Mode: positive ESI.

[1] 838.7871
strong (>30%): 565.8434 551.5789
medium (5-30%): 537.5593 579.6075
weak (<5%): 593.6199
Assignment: Tentative composition C52H104NO6+. Some main peaks are unassigned, so the spectrum may be mixed. Observed at 1705 s.

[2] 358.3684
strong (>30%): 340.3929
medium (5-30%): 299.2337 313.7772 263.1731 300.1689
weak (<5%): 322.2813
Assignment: Composition C22H48NO2+; not identified further. Observed at 1707 s.

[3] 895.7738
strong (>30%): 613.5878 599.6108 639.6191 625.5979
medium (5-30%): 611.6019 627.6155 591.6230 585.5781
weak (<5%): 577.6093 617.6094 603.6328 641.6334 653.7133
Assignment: Composition C56H104NaO6+; not identified further. A better scan would help confirm this. Observed at 1707 s.

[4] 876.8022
strong (>30%): 577.5053 [C36H67NO4+•] 603.5062
medium (5-30%): 579.4959 605.5308 575.5123 859.6756 551.4865
Assignment: Composition C55H106NO6+; not identified further. A better scan would help confirm this. Observed at 1708 s.

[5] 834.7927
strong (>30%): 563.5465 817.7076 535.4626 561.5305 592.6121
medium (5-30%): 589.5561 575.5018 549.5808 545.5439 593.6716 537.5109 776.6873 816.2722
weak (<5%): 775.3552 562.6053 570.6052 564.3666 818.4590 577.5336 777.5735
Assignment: Tentative composition C53H104NO5+. Observed at 1712 s.

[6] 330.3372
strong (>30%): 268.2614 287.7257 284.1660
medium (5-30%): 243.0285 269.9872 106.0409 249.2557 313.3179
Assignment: Tentative composition C20H44NO2+. Some main peaks are unassigned, so the spectrum may be mixed. Observed at 1714 s.

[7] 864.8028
strong (>30%): 591.5114 565.5246 563.5059 [C36H67O4+] 577.5446 579.5599
medium (5-30%): 605.5511 [C39H73O4+] 593.5992 551.5215 847.8032
weak (<5%): 549.5492
Assignment: Composition C54H106NO6+; not identified further. Observed at 1714 s.

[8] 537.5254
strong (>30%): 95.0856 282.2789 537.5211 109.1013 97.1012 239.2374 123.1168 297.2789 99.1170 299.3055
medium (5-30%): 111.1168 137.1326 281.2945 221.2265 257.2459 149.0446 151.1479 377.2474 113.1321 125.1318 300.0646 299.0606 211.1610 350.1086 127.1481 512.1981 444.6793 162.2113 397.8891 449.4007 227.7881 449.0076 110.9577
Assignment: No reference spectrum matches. No formula scored well. By mass alone: 151.1479 C11H19+, 149.0446 C5H9O5+, 137.1326 C10H17+, 127.1481 C9H19+, 123.1168 C9H15+, 113.1321 C8H17+, 111.1168 C8H15+, 109.1013 C8H13+, 99.1170 C7H15+, 97.1012 C7H13+, 95.0856 C7H11+. Observed at 1716 s.

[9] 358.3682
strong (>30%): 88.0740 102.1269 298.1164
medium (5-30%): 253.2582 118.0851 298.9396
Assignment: Tentative composition C22H48NO2+. Observed at 1718 s.

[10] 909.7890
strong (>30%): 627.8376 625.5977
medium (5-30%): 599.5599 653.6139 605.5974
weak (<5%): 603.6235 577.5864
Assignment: Composition C57H106NaO6+; not identified further. A better scan would help confirm this. Observed at 1718 s.

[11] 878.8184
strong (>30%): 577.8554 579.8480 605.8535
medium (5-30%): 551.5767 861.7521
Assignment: Tentative composition C55H108NO6+. Some main peaks are unassigned, so the spectrum may be mixed. Observed at 1719 s.

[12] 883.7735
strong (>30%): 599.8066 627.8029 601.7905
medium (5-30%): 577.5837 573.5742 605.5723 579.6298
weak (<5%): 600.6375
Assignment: Composition C55H104NaO6+; not identified further. A better scan would help confirm this. Some main peaks are unassigned, so the spectrum may be mixed. Observed at 1720 s.

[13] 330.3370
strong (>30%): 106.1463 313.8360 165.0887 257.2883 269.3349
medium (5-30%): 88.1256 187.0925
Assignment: Tentative composition C20H44NO2+. Some main peaks are unassigned, so the spectrum may be mixed. Observed at 1723 s.

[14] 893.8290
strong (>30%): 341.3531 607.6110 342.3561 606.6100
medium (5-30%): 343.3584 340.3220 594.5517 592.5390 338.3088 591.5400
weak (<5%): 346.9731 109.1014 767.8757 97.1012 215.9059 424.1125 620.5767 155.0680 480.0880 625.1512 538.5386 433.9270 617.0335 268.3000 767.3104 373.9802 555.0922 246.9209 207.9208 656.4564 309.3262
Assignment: Tentative composition C55H109N2O6+. This ion alone may not settle the call. Observed at 1723 s.

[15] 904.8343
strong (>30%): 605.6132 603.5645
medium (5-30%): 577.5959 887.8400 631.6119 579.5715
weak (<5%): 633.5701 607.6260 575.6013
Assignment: Tentative composition C57H110NO6+. A better scan would help confirm this. Observed at 1726 s.

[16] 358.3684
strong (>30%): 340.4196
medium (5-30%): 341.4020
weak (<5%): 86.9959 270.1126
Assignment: Composition C22H48NO2+; not identified further. Some main peaks are unassigned, so the spectrum may be mixed. Observed at 1727 s.

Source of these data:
Species: Homo sapiens
MS platform: LTQ Orbitrap Velos
Study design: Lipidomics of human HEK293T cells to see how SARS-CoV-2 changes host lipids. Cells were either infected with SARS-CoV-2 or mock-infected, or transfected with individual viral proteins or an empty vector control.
Material: cells
Strain: HEK293T
Treatment: viral protein orf10 plasmid
Time: 48 h
Study: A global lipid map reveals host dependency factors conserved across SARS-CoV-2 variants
